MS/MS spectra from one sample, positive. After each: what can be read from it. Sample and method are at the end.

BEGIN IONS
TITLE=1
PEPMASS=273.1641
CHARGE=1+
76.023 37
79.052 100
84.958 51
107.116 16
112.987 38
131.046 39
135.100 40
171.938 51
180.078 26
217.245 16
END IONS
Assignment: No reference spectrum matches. No formula scored well. By mass alone: 135.100 C6H15O3+. Observed at 9 s.

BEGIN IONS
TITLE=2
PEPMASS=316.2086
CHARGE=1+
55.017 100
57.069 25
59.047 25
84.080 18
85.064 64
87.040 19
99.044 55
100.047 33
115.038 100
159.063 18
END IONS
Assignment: Fragment formulas: 115.038 C5H7O3+, 55.017 C3H3O+. C16H30NO5+; most likely C16H29NO5 as [M+H]+. No structure assigned. Estimated probability 0.83. Observed at 533 s.
Possible structures for C16H29NO5 [M+H]+ (probability): COC(=O)CCC(=O)OCCN1C(C)(C)CC(O)CC1(C)C (42%) | COC(=O)CCC(=O)OCCN1C(C)(C)CCC(O)C1(C)C (9%) | C=C(CC(=O)OC)OOCCN1C(C)(C)CC(O)CC1(C)C (4%) | not listed (45%)

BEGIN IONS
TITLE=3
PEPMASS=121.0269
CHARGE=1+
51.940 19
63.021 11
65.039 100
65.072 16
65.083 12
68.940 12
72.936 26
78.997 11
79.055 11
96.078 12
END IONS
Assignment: Tentative composition C7H5O2+. Some main peaks are unassigned, so the spectrum may be mixed. Observed at 662 s.

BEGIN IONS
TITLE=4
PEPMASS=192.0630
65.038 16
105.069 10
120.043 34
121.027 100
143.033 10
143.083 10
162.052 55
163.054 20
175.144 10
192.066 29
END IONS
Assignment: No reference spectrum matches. No formula scored well. Mass differences fit CH2O to 162.052. By mass alone: 105.069 C8H9+, 65.038 C5H5+. Observed at 1275 s.

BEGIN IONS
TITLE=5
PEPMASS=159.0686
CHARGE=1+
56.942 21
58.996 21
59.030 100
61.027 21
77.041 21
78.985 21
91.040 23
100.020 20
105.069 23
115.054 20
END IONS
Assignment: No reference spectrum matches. No formula scored well. By mass alone: 115.054 C9H7+, 105.069 C8H9+. Observed at 1295 s.

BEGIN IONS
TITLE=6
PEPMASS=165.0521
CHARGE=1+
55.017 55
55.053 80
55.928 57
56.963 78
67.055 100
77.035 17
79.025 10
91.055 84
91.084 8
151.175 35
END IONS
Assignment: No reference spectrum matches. No formula scored well. By mass alone: 55.053 C4H7+, 55.017 C3H3O+. Observed at 1635 s.

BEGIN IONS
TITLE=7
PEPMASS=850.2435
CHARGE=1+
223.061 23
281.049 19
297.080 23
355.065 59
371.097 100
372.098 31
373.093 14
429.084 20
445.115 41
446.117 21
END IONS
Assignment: Likely siloxane background ion. This scan alone may not settle the call. Estimated probability 0.93. Observed at 2186 s.

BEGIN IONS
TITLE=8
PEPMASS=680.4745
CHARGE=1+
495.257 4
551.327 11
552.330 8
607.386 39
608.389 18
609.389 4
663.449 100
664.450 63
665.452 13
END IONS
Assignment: Tentative composition C42H67NO4P+. Another ion of the same compound would help confirm this. Estimated probability 0.89. Observed at 2190 s.

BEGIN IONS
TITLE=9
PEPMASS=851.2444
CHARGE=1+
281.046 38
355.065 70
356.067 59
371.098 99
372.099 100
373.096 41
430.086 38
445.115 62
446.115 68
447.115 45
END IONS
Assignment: Likely siloxane background ion. This scan alone may not settle the call. Estimated probability 0.93. Observed at 2209 s.

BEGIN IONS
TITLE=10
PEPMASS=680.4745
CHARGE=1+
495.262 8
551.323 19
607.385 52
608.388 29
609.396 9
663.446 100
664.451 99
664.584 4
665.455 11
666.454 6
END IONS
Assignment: Tentative composition C42H67NO4P+. Another ion of the same compound would help confirm this. Estimated probability 0.90. Observed at 2212 s.

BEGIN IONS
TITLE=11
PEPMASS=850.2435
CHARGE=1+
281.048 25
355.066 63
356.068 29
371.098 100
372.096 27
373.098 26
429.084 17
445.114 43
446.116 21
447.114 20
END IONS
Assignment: Likely siloxane background ion. Estimated probability 0.95. Observed at 2226 s.

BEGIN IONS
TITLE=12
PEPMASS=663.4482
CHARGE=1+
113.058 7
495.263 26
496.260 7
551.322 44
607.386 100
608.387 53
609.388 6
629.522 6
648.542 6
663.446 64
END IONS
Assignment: [M+H]+ of C42H63O4P, probably Tris(2,4-di-tert-butylphenyl)phosphate, CC(C)(C)c1ccc(OP(=O)(Oc2ccc(C(C)(C)C)cc2C(C)(C)C)Oc2ccc(C(C)(C)C)cc2C(C)(C)C)c(C(C)(C)C)c1. This scan alone may not settle the call. Estimated probability 0.77. Observed at 2245 s.
Possible structures for C42H63O4P [M+H]+ (probability): Tris(2,4-di-tert-butylphenyl)phosphate, CC(C)(C)c1ccc(OP(=O)(Oc2ccc(C(C)(C)C)cc2C(C)(C)C)Oc2ccc(C(C)(C)C)cc2C(C)(C)C)c(C(C)(C)C)c1 (77%) | tris(3,5-ditert-butylphenyl) phosphate, CC(C)(C)c1cc(OP(=O)(Oc2cc(C(C)(C)C)cc(C(C)(C)C)c2)Oc2cc(C(C)(C)C)cc(C(C)(C)C)c2)cc(C(C)(C)C)c1 (3%) | not listed (20%)

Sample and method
Instrument: 6520 Quadrupole Time-of-Flight LC/MS
This injection: run type: blank
Project: Exometabolome of Brachypodium and rhizosphere Pseudomonas fluorescens with and without Fe
Tags: Grass, Pseudomonas, Iron deficiency, Phytosiderophore
Repository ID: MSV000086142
